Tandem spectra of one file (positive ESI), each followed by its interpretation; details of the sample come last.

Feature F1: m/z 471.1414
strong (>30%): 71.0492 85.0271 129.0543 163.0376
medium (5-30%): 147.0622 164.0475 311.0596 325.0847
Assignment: Reads as metal adduct ion. Estimated probability 0.58. It comes off at 290 s.

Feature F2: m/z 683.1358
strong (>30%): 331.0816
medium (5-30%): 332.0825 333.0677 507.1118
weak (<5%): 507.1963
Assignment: Best ion formula, uncertain: C29H31O19+. A better scan would help confirm this. Estimated probability 0.65. It comes off at 306 s.
Peak assignments: 331.0816 C17H15O7+; 507.1118 C23H23O13+ loss of C6H8O6

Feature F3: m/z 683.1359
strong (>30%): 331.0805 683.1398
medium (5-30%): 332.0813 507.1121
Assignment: Best ion formula, uncertain: C29H31O19+. A better scan would help confirm this. Estimated probability 0.59. It comes off at 306 s.
Peak assignments: 331.0805 C17H15O7+; 507.1121 C23H23O13+ loss of C6H8O6; 683.1398 C29H31O19+ precursor

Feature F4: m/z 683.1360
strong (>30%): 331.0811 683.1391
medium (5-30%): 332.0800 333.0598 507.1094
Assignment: Best ion formula, uncertain: C29H31O19+. A better scan would help confirm this. Estimated probability 0.62. It comes off at 307 s.
Peak assignments: 331.0811 C17H15O7+; 333.0598 C16H13O8+; 507.1094 C23H23O13+ loss of C6H8O6; 683.1391 C29H31O19+ precursor

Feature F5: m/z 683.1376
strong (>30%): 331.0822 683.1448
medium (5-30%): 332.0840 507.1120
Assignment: Best ion formula, uncertain: C29H31O19+. A better scan would help confirm this. Estimated probability 0.60. It comes off at 307 s.
Peak assignments: 331.0822 C17H15O7+; 507.1120 C23H23O13+ loss of C6H8O6; 683.1448 C29H31O19+ precursor

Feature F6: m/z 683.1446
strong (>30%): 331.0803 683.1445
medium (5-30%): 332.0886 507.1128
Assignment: Best ion formula, uncertain: C29H31O19+. A better scan would help confirm this. Estimated probability 0.56. It comes off at 311 s.
Peak assignments: 331.0803 C17H15O7+; 507.1128 C23H23O13+ loss of C6H8O6; 683.1445 C29H31O19+ precursor
Possible structures for C29H30O19 [M+H]+ (probability): Tricin 7-diglucuronoside, COc1cc(-c2cc(=O)c3c(O)cc(OC4OC(C(=O)O)C(O)C(O)C4OC4OC(C(=O)O)C(O)C(O)C4O)cc3o2)cc(OC)c1O 10%; O=C(O)C1OC(OC(=O)C2OC(Oc3cc(O)c4c(=O)cc(-c5cc(O)c(O)c(CCO)c5)oc4c3)C(O)C(O)C2O)C(O)C(O)C1O 5%; not listed 85%

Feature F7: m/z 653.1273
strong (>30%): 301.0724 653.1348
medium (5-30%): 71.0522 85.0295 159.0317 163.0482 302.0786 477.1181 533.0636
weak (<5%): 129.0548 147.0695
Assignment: Best ion formula, uncertain: C28H29O18+. A better scan would help confirm this. Estimated probability 0.65. It comes off at 345 s.
Peak assignments: 85.0295 C4H5O2+; 129.0548 C6H9O3+; 301.0724 C16H13O6+; 653.1348 C28H29O18+ precursor
Possible structures for C28H28O18 [M+H]+ (probability): COc1cc(-c2cc(=O)c3c(O)cc(OC(=O)C4OC(OC(=O)C5OC(O)C(O)C(O)C5O)C(O)C(O)C4O)cc3o2)ccc1O 26%; not listed 74%

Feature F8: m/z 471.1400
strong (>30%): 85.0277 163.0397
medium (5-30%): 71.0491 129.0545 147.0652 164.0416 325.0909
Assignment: Reads as metal adduct ion. Estimated probability 0.58. It comes off at 348 s.

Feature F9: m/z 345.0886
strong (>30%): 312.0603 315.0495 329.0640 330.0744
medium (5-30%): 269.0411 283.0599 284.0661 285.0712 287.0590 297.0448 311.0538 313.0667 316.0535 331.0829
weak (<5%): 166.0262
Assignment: Reads as metal adduct ion. Estimated probability 0.66. It comes off at 497 s.

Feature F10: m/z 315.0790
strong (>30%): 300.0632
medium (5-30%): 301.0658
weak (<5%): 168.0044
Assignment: Reads as metal adduct ion. Estimated probability 0.62. It comes off at 726 s.

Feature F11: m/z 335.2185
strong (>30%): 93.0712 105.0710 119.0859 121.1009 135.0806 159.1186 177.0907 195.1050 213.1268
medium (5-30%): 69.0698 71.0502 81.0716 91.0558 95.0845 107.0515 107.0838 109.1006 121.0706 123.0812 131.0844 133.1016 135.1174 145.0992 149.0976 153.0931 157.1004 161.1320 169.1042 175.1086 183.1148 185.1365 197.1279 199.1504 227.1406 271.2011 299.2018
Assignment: C20H31O4+; most likely C20H30O4 as [M+H]+. No structure assigned. Estimated probability 0.80. It comes off at 764 s.
Peak assignments: 69.0698 C5H9+; 71.0502 C4H7O+; 81.0716 C6H9+; 91.0558 C7H7+; 93.0712 C7H9+; 95.0845 C7H11+; 105.0710 C8H9+; 107.0838 C8H11+; 109.1006 C8H13+; 119.0859 C9H11+; 123.0812 C8H11O+; 131.0844 C10H11+; 135.0806 C9H11O+; 135.1174 C10H15+; 149.0976 C10H13O+ loss of C10H18O3; 177.0907 C11H13O2+ loss of C9H18O2; 183.1148 C14H15+ loss of C6H16O4; 299.2018 C20H27O2+ loss of 2 H2O

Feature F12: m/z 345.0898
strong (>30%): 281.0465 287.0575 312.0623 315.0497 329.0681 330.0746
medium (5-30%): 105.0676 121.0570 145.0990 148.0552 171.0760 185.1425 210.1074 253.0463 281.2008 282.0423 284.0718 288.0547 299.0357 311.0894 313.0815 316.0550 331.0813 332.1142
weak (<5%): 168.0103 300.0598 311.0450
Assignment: Reads as metal adduct ion. Estimated probability 0.63. It comes off at 766 s.

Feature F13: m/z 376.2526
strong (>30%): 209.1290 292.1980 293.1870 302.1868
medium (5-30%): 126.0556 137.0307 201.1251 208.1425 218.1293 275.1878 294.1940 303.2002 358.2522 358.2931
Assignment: Best ion formula, uncertain: C21H34N3O3+. Estimated probability 0.63. It comes off at 769 s.
Peak assignments: 126.0556 C6H8NO2+; 208.1425 C11H18N3O+ loss of C10H16O2; 209.1290 C11H17N2O2+ loss of C10H17NO; 218.1293 C12H16N3O+ loss of C9H18O2; 294.1940 C19H24N3+ loss of C2H10O3; 302.1868 C17H24N3O2+ loss of C4H10O; 358.2522 C21H32N3O2+ loss of H2O
Possible structures for C21H33N3O3 [M+H]+ (probability): CC(C)(C)C(=O)Nc1cc(NC(=O)C(C)(C)C)cc(NC(=O)C(C)(C)C)c1 43%; CC(C)CC(=O)Nc1cc(NC(=O)C(C)(C)C)cc(NC(=O)C(C)(C)C)c1 4%; not listed 53%

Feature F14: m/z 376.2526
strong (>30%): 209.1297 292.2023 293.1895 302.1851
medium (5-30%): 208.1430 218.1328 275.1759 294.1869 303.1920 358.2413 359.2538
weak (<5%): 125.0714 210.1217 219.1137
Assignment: Best ion formula, uncertain: C21H34N3O3+. Estimated probability 0.63. It comes off at 772 s.
Peak assignments: 125.0714 C6H9N2O+; 208.1430 C11H18N3O+ loss of C10H16O2; 209.1297 C11H17N2O2+ loss of C10H17NO; 210.1217 C10H16N3O2+ loss of C11H18O; 219.1137 C12H15N2O2+ loss of C9H19NO; 275.1759 C16H23N2O2+ loss of C5H11NO; 294.1869 C20H24NO+ loss of CH10N2O2; 302.1851 C17H24N3O2+ loss of C4H10O; 303.1920 C19H27O3+ loss of C2H7N3
Possible structures for C21H33N3O3 [M+H]+ (probability): CC(C)(C)C(=O)Nc1cc(NC(=O)C(C)(C)C)cc(NC(=O)C(C)(C)C)c1 43%; CC(C)CC(=O)Nc1cc(NC(=O)C(C)(C)C)cc(NC(=O)C(C)(C)C)c1 4%; not listed 53%

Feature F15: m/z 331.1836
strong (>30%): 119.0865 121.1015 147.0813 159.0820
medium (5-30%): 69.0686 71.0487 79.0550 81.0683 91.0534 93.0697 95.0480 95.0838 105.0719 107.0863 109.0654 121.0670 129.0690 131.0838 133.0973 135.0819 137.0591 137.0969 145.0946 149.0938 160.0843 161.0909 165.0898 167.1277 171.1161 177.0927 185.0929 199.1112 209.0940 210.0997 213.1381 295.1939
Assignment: Best ion formula, uncertain: C18H28NaO4+. This spectrum alone may not be enough to confirm it. Estimated probability 0.55. It comes off at 782 s.
Peak assignments: 69.0686 C5H9+; 71.0487 C4H7O+; 79.0550 C6H7+; 93.0697 C7H9+; 107.0863 C8H11+; 109.0654 C7H9O+; 119.0865 C9H11+; 135.0819 C9H11O+ loss of C9H17NaO3; 137.0591 C8H9O2+ loss of C10H19NaO2; 137.0969 C9H13O+ loss of C9H15NaO3; 147.0813 C10H11O+ loss of C8H17NaO3; 149.0938 C8H14NaO+ loss of C10H14O3; 159.0820 C11H11O+ loss of C7H17NaO3; 177.0927 C11H13O2+ loss of C7H15NaO2; 185.0929 C11H14NaO+ loss of C7H14O3; 199.1112 C12H16NaO+ loss of C6H12O3

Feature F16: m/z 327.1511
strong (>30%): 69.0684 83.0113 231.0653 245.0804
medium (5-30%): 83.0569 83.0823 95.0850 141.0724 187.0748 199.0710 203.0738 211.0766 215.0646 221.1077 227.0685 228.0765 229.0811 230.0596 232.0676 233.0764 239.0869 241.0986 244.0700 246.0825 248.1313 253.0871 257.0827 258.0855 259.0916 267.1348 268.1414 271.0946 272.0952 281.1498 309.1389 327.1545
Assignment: Reads as metal adduct ion. Estimated probability 0.57. It comes off at 865 s.

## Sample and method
Organism or sample type: Eremophila miniata
Instrument: micrOTOF-Q II
This injection: phylogenetic clade: h10; material: leaf extract; setting: eremean
Title: Plant tribe Myoporeae: 291 species and subspecies
Tags: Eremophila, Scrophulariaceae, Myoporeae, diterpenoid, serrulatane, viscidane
